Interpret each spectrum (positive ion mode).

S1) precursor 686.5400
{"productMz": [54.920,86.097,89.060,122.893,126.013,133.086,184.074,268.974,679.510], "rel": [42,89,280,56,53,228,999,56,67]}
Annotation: Small ions: 133.086 C6H13O3+, 89.060 C4H9O2+, 86.097 C5H12N+. Often a marker: 133.086 (polyethylene glycol unit), 89.060 (polyethylene glycol unit); isomers are possible. No confident formula. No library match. Elutes at 439 s.

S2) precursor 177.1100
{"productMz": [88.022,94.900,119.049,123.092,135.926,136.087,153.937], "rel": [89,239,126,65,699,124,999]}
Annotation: Small ions: 123.092 C7H11N2+. No confident formula. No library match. Elutes at 512 s.

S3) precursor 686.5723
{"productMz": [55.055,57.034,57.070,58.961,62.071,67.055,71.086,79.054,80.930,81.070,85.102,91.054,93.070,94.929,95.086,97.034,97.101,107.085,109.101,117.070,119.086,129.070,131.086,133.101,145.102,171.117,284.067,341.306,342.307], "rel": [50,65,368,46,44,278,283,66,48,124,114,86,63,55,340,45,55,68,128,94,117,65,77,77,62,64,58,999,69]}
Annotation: Fragment formulas: 341.306 C21H41O3+, 109.101 C8H13+, 95.086 C7H11+, 71.086 C5H11+, 67.055 C5H7+, 57.070 C4H9+. Best ion formula, uncertain: C43H76NO5+. Elutes at 652 s.

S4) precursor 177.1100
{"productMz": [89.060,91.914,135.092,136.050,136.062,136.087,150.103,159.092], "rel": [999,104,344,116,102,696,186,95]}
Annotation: Possibly a dimer of the ion at 89.060. No confident formula. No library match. Elutes at 703 s.

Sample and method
Species: Mus musculus
Instrument: Q Exactive
Preparation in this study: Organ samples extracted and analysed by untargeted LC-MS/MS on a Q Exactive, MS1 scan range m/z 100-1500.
Material: brain
Sex: female
Title: ABX 3D Mouse Plates 22-28
Tags: 3DMouse
MassIVE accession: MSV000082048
